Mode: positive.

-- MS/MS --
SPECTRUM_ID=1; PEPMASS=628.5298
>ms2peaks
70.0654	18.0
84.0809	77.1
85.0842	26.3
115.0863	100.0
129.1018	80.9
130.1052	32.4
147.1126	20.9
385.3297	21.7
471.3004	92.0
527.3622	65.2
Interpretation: Best ion formula, uncertain: C36H71N2O6+. What was isolated is the M+1 isotope of that ion. Confidence 0.50. Elutes at 26.0 min.

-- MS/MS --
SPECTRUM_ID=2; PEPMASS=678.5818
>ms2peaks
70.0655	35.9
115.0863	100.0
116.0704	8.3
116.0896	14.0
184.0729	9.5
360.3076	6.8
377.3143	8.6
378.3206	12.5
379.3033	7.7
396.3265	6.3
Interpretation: Likely formula C41H76N2O5 ([M+H]+, ion C41H77N2O5+). What was isolated is the M+1 isotope of that ion. Confidence 0.79. Elutes at 26.0 min.

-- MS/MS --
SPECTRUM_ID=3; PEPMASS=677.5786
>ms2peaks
70.0655	30.0 C4H8N+
115.0863	100.0 C5H11N2O+
116.0702	8.7 C5H10NO2+
184.0722	6.6
263.2359	4.4 C18H31O+
359.3036	8.2 C23H39N2O+
377.3145	17.1 C23H41N2O2+
378.2987	11.5 C23H40NO3+
395.3251	10.0 C23H43N2O3+
Interpretation: Likely formula C41H76N2O5 ([M+H]+, ion C41H77N2O5+). Class: Carboxylic acids and derivatives. Confidence 0.90. Elutes at 25.9 min.
Ranked candidates for C41H76N2O5 [M+H]+: CCCCCCCCC=CCCCCCCCC(=O)OC(C=CCCCCCCCC)CCCCCCC(=O)NC(CCCN)C(=O)O, p=0.06; CCCCCCCCC=CCCCCCCCC(=O)OC(CCCCCC=CCCCCCCCC)CC(=O)NC(CCCN)C(=O)O (in silico), p=0.05; something else, p=0.89

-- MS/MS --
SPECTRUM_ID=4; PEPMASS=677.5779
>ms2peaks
70.0654	29.6 C4H8N+
115.0864	100.0 C5H11N2O+
116.0704	7.3 C5H10NO2+
133.0968	4.0 C5H13N2O2+
184.0725	10.2 C9H12O4+•
359.3042	8.2 C23H39N2O+
377.3146	17.0 C23H41N2O2+
378.2991	10.2 C23H40NO3+
395.3264	9.6 C23H43N2O3+
397.3415	4.4 C23H45N2O3+
Interpretation: [M+H]+ of C41H76N2O5; a weak lead is CCCC=CCC=CCCCCCCCC(=O)OC(CCCCCCCCCCC)CCCCCCCC(=O)NC(CCCN)C(=O)O or something close to it. Confidence 0.53. Elutes at 26.1 min.

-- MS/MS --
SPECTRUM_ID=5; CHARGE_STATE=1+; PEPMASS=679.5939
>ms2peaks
84.0809	23.9 C5H10N+
115.0863	18.6 C5H11N2O+
129.1017	100.0 C6H13N2O+
147.1120	12.0 C6H15N2O2+
347.3039	16.5 C22H39N2O+
352.2825	15.5 C21H38NO3+
365.3143	24.3 C22H41N2O2+
383.3249	47.6 C22H43N2O3+
401.3353	17.6 C22H45N2O4+
679.5944	28.9 precursor
Interpretation: Likely formula C41H78N2O5 ([M+H]+, ion C41H79N2O5+). Class: Carboxylic acids and derivatives. Confidence 0.74. Elutes at 26.0 min.
Ranked candidates for C41H78N2O5 [M+H]+: CCCCCCCCCC=CCCCCCCCC(=O)OC(CCCCCCCC)CCCCCCCC(=O)NC(CCCN)C(=O)O, p=0.12; CCCCCCCCC=CCCCCCCCC(=O)OC(CCCCCCCCCCCCCCC)CC(=O)NC(CCCN)C(=O)O (in silico), p=0.07; something else, p=0.81

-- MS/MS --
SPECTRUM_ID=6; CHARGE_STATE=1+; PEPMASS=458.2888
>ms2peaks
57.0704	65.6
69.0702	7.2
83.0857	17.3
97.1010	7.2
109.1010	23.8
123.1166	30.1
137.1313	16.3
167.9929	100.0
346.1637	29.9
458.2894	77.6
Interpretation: Ranked ion formulas (unconfirmed): C27H40NO5+ (score 0.63, explains 85%). If C27H40NO5+: assigned ions: 346.1637 C19H24NO5+, 137.1313 C10H17+, 123.1166 C9H15+, 109.1010 C8H13+, 97.1010 C7H13+, 83.0857 C6H11+, 69.0702 C5H9+, 57.0704 C4H9+. Elutes at 26.1 min.

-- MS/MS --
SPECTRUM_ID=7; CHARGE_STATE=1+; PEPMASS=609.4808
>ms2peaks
70.0654	31.7 C4H8N+
115.0864	100.0 C5H11N2O+
116.0704	6.7 C5H10NO2+
135.1163	6.5 C10H15+
277.1897	15.5 C16H25N2O2+
295.2002	43.6 C16H27N2O3+
296.1841	11.8 C16H26NO4+
313.2107	18.4 C16H29N2O4+
411.3561	4.6 C24H47N2O3+ (C11H18O3 lost)
609.4857	5.3 precursor
Interpretation: Likely formula C35H64N2O6 ([M+H]+, ion C35H65N2O6+). Confidence 0.81. Elutes at 26.0 min.

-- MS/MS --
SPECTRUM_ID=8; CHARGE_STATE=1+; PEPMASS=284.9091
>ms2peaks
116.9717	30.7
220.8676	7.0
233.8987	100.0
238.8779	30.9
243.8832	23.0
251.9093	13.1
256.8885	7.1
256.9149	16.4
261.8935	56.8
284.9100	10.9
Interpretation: Reads as inorganic or metal-containing ion. Confidence 0.80. Elutes at 25.8 min.

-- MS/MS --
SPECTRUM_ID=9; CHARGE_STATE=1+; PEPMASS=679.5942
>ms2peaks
70.0654	13.0 C4H8N+
84.0809	23.4 C5H10N+
115.0864	24.7 C5H11N2O+
116.0703	13.0 C5H10NO2+
129.1018	100.0 C6H13N2O+
352.2828	13.3 C21H38NO3+
365.3147	22.9 C22H41N2O2+
383.3251	42.6 C22H43N2O3+
401.3356	16.1 C22H45N2O4+
679.5943	23.4 precursor
Interpretation: Likely formula C41H78N2O5 ([M+H]+, ion C41H79N2O5+). Confidence 0.74. Elutes at 26.1 min.
Ranked candidates for C41H78N2O5 [M+H]+: CCCCCCCCCC=CCCCCCCCC(=O)OC(CCCCCCCC)CCCCCCCC(=O)NC(CCCN)C(=O)O, p=0.12; CCCCCCCCC=CCCCCCCCC(=O)OC(CCCCCCCCCCCCCCC)CC(=O)NC(CCCN)C(=O)O (in silico), p=0.07; something else, p=0.81

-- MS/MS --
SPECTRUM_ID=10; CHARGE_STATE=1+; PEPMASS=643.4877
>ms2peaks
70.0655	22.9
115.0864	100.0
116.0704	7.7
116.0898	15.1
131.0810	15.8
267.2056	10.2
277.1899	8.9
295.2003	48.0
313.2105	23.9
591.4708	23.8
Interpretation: Small ions: 131.0810 C5H11N2O2+, 116.0704 C5H10NO2+, 115.0864 C5H11N2O+, 70.0655 C4H8N+. Ranked ion formulas (unconfirmed): C35H67N2O8+ (score 0.11, explains 89%). Elutes at 26.1 min.

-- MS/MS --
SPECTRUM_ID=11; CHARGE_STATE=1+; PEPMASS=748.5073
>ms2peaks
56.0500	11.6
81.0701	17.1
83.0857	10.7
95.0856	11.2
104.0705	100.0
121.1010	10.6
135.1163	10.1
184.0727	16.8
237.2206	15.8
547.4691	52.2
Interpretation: Small ions: 135.1163 C10H15+, 121.1010 C9H13+, 104.0705 C4H10NO2+, 95.0856 C7H11+, 83.0857 C6H11+, 81.0701 C6H9+, 56.0500 C3H6N+. Ranked ion formulas (unconfirmed): C39H75NO10P+ (score 0.33, explains 93%). Elutes at 26.1 min.

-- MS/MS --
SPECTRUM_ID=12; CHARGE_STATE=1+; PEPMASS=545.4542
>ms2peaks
67.0548	52.0 C5H7+
69.0702	43.7 C5H9+
79.0546	28.9 C6H7+
81.0701	82.8 C6H9+
83.0858	40.5 C6H11+
95.0856	100.0 C7H11+
97.1012	41.1 C7H13+
109.1009	61.3 C8H13+
121.1009	34.7 C9H13+
545.4504	32.8 precursor
Interpretation: Best ion formula, uncertain: C35H61O4+. Confidence 0.70. Elutes at 26.2 min.

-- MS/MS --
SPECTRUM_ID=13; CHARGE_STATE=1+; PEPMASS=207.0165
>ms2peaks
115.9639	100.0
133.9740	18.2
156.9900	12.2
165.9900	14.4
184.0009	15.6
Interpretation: Reads as inorganic or metal-containing ion. Confidence 0.80. Elutes at 25.8 min.

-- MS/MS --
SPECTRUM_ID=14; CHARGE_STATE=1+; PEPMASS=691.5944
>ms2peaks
70.0655	30.7 C4H8N+
115.0863	100.0 C5H11N2O+
116.0703	7.6 C5H10NO2+
359.3039	9.4 C23H39N2O+
377.3143	18.4 C23H41N2O2+
378.2985	10.5 C23H40NO3+
395.3250	10.0 C23H43N2O3+
Interpretation: [M+H]+ of C42H78N2O5; a weak lead is CCCCCC=CCC=CCCCCCCCCCC(=O)OC(CCCCCCCC)CCCCCCCC(=O)NC(CCCN)C(=O)O or something close to it. Confidence 0.53. Elutes at 26.1 min.

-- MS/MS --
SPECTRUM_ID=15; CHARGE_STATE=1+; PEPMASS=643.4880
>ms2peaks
70.0654	24.9 C4H8N+
115.0863	100.0 C5H11N2O+
116.0703	8.6 C5H10NO2+
116.0898	12.1
131.0810	13.7 C5H11N2O2+
267.2056	10.2 C15H27N2O2+
277.1896	9.8 C16H25N2O2+
295.2002	44.8 C16H27N2O3+
313.2105	20.3 C16H29N2O4+
591.4694	23.5
Interpretation: Best ion formula, uncertain: C35H67N2O8+. Another ion of the same compound would help confirm this. Confidence 0.73. Elutes at 25.9 min.

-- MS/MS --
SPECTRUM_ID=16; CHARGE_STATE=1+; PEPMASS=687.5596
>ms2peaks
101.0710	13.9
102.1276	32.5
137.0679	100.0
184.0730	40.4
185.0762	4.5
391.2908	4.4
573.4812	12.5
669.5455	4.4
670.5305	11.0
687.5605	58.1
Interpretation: Small ions: 102.1276 C6H16N+, 101.0710 C4H9N2O+. Elutes at 25.8 min.

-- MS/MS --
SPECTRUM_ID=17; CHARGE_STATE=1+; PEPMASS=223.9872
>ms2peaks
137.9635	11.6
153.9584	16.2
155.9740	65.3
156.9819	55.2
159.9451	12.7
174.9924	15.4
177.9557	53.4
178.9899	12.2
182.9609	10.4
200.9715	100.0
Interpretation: Reads as inorganic or metal-containing ion. Confidence 0.80. Elutes at 26.1 min.

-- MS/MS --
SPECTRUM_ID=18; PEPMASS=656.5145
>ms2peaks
74.0967	100.0 C4H12N+
84.0809	41.5 C5H10N+
129.1017	54.5 C6H13N2O+
130.0856	13.9 C6H12NO2+
130.1056	9.2
147.1121	14.9 C6H15N2O2+
184.0728	7.6
384.3293	7.9
397.3413	12.7 C23H45N2O3+
398.3437	16.6
Interpretation: Best ion formula, uncertain: C36H70N3O7+. Another ion of the same compound would help confirm this. Confidence 0.51. Elutes at 25.9 min.

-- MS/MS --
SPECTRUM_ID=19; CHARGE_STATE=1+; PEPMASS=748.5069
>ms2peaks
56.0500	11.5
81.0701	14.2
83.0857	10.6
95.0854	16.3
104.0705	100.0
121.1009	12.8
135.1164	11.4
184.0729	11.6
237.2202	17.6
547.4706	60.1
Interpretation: Small ions: 135.1164 C10H15+, 121.1009 C9H13+, 104.0705 C4H10NO2+, 95.0854 C7H11+, 83.0857 C6H11+, 81.0701 C6H9+, 56.0500 C3H6N+. Ranked ion formulas (unconfirmed): C39H75NO10P+ (score 0.24, explains 96%). Elutes at 25.9 min.

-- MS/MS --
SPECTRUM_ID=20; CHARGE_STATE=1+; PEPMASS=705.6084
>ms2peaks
84.0809	25.7 C5H10N+
116.0703	11.4 C5H10NO2+
129.1018	100.0 C6H13N2O+
147.1121	11.7 C6H15N2O2+
373.3193	14.7 C24H41N2O+
378.2986	13.4 C23H40NO3+
391.3302	24.4 C24H43N2O2+
409.3407	44.9 C24H45N2O3+
427.3513	17.1 C24H47N2O4+
705.6103	22.4 precursor
Interpretation: Likely formula C43H80N2O5 ([M+H]+, ion C43H81N2O5+). Confidence 0.77. Elutes at 25.9 min.

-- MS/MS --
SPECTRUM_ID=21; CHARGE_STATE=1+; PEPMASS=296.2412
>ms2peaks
57.0340	4.2 C3H5O+
59.0496	100.0 C3H7O+
89.0599	5.4 C4H9O2+
117.0907	47.0 C6H13O2+ (C8H21NO3 lost)
175.1326	4.6
251.1842	18.0 C12H27O5+ (C2H7N lost)
Interpretation: Likely formula C14H30O5 ([M+NH4]+, ion C14H34NO5+). Confidence 0.71. Elutes at 25.9 min.
Ranked candidates for C14H30O5 [M+NH4]+: CCOCC(C)OCC(C)OCC(C)OCC(C)O, p=0.27; 2-[2-[2-(2-ethoxypropoxy)propoxy]propoxy]propan-1-ol, CCOC(C)COC(C)COC(C)COC(C)CO, p=0.08; CCOCCCOCCCOCCCOCCCO (in silico), p=0.03; something else, p=0.62

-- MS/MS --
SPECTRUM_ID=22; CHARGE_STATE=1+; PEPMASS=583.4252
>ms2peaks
415.2383	21.7 C25H36O3P+ (C12H24 lost)
471.3001	100.0 C29H44O3P+ (C8H16 lost)
527.3630	39.4 C33H52O3P+ (C4H8 lost)
Interpretation: Likely formula C37H59O3P ([M+H]+, ion C37H60O3P+). Class: Benzene and substituted derivatives. Confidence 0.83. Elutes at 26.1 min.
Ranked candidates for C37H59O3P [M+H]+: CCCCC(CC)COP1Oc2c(cc(C(C)(C)C)cc2C(C)(C)C)Cc2cc(C(C)(C)C)cc(C(C)(C)C)c2O1, p=0.19; CCCCCCCCOP1Oc2c(cc(C(C)(C)C)cc2C(C)(C)C)Cc2cc(C(C)(C)C)cc(C(C)(C)C)c2O1, p=0.11; CCCCCCCCOc1c(C(C)(C)C)cc(C(C)(C)C)c2c1Cc1cc(C(C)(C)C)cc(C(C)(C)C)c1OPO2, p=0.03; something else, p=0.67

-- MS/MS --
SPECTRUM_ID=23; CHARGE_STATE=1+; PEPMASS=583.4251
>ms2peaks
401.2241	5.1 C24H34O3P+ (C13H26 lost)
415.2382	21.5 C25H36O3P+ (C12H24 lost)
471.3001	100.0 C29H44O3P+ (C8H16 lost)
527.3624	40.1 C33H52O3P+ (C4H8 lost)
Interpretation: Likely formula C37H59O3P ([M+H]+, ion C37H60O3P+). Class: Benzene and substituted derivatives. Confidence 0.83. Elutes at 25.9 min.
Ranked candidates for C37H59O3P [M+H]+: CCCCC(CC)COP1Oc2c(cc(C(C)(C)C)cc2C(C)(C)C)Cc2cc(C(C)(C)C)cc(C(C)(C)C)c2O1, p=0.19; CCCCCCCCOP1Oc2c(cc(C(C)(C)C)cc2C(C)(C)C)Cc2cc(C(C)(C)C)cc(C(C)(C)C)c2O1, p=0.11; CCCCCCCCOc1c(C(C)(C)C)cc(C(C)(C)C)c2c1Cc1cc(C(C)(C)C)cc(C(C)(C)C)c1OPO2, p=0.03; something else, p=0.67

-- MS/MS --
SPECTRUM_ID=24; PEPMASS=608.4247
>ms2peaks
83.0859	20.7 C6H11+
95.0854	23.7 C7H11+
97.1010	25.6 C7H13+
109.1009	29.9 C8H13+
184.0724	45.1 C5H15NO4P+
250.2518	31.2 C17H32N+
332.2234	91.0
350.2340	100.0
467.4098	77.3 C29H55O4+ (C2H8NO4P lost)
608.4186	22.4
Interpretation: Best ion formula, uncertain: C31H63NO8P+. Class: Glycerophospholipids. Confidence 0.83. Elutes at 25.9 min.

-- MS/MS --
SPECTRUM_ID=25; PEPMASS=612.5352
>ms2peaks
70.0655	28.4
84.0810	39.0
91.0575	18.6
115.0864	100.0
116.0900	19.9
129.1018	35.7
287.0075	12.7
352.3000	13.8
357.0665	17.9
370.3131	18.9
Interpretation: [M+H]+ of C36H70N2O5; a weak lead is 5-amino-2-(9-undecanoyloxyicosanoylamino)pentanoic acid, CCCCCCCCCCCC(CCCCCCCC(=O)NC(CCCN)C(=O)O)OC(=O)CCCCCCCCCC or something close to it. Class: Carboxylic acids and derivatives. What was isolated is the M+1 isotope of that ion. Confidence 0.52. Elutes at 25.8 min.

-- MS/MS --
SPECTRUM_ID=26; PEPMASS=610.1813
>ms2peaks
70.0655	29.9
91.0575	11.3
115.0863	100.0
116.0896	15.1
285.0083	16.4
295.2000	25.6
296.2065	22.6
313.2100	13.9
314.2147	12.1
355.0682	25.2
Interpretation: Reads as siloxane background ion. A better scan would help confirm this. Confidence 0.93. Elutes at 26.0 min.

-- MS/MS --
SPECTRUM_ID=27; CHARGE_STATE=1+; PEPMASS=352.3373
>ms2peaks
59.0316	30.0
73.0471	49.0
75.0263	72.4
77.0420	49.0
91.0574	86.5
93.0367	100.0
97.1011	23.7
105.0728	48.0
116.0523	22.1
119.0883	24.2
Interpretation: Small ions: 97.1011 C7H13+. Elutes at 26.0 min.

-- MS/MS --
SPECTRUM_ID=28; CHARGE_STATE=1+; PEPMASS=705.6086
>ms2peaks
84.0809	23.5 C5H10N+
116.0703	11.1 C5H10NO2+
129.1017	100.0 C6H13N2O+
147.1120	11.8 C6H15N2O2+
373.3197	12.9 C24H41N2O+
378.2983	11.9 C23H40NO3+
391.3299	23.4 C24H43N2O2+
409.3407	43.8 C24H45N2O3+
427.3511	15.7 C24H47N2O4+
705.6096	23.6 precursor
Interpretation: Likely formula C43H80N2O5 ([M+H]+, ion C43H81N2O5+). Confidence 0.77. Elutes at 26.1 min.

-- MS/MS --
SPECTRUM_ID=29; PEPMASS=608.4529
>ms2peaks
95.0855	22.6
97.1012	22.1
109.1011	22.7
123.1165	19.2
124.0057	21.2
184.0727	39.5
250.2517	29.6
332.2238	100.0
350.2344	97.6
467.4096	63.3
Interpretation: Ranked ion formulas (unconfirmed): C32H66NO7S+ (score 0.80, explains 97%). The first would be C32H65NO7S as [M+H]+. If C32H66NO7S+: peaks explained: 467.4096 C29H55O4+, 350.2344 C17H36NO4S+, 332.2238 C17H34NO3S+, 250.2517 C17H32N+, 124.0057 C2H6NO3S+, 123.1165 C9H15+, 109.1011 C8H13+, 97.1012 C7H13+, 95.0855 C7H11+. Elutes at 26.0 min.

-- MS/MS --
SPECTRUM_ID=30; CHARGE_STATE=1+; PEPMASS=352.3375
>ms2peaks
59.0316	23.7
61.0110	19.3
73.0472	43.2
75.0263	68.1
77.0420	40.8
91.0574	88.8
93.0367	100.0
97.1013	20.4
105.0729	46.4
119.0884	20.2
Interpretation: Small ions: 97.1013 C7H13+. Elutes at 25.8 min.

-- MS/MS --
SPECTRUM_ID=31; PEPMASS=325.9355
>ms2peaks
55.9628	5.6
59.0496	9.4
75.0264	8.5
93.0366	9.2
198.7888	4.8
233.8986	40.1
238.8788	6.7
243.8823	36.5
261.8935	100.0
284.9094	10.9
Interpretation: Reads as inorganic or metal-containing ion. Confidence 0.80. Elutes at 25.9 min.

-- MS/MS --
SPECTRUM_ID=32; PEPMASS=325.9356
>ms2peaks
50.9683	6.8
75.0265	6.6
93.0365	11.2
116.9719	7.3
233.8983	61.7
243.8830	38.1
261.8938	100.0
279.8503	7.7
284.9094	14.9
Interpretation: Reads as inorganic or metal-containing ion. Confidence 0.80. Elutes at 26.0 min.

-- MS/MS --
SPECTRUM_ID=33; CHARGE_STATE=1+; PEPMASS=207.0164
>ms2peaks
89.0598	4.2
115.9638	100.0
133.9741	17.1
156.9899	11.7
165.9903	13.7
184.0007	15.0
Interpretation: Reads as inorganic or metal-containing ion. Confidence 0.80. Elutes at 26.0 min.

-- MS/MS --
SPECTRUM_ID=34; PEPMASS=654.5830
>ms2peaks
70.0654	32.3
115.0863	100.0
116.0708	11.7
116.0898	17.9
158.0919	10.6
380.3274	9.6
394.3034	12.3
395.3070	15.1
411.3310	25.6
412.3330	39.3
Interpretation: Small ions: 116.0708 C5H10NO2+, 115.0863 C5H11N2O+, 70.0654 C4H8N+. Elutes at 25.9 min.

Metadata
Species: Postechiella marina
Mass spectrometer: Q Exactive Plus
Preparation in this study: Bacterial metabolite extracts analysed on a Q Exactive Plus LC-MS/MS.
Setting: Wadden Sea isolate
Material: bacterial metabolite extract
Title: microbeMASST submission MPI Bremen
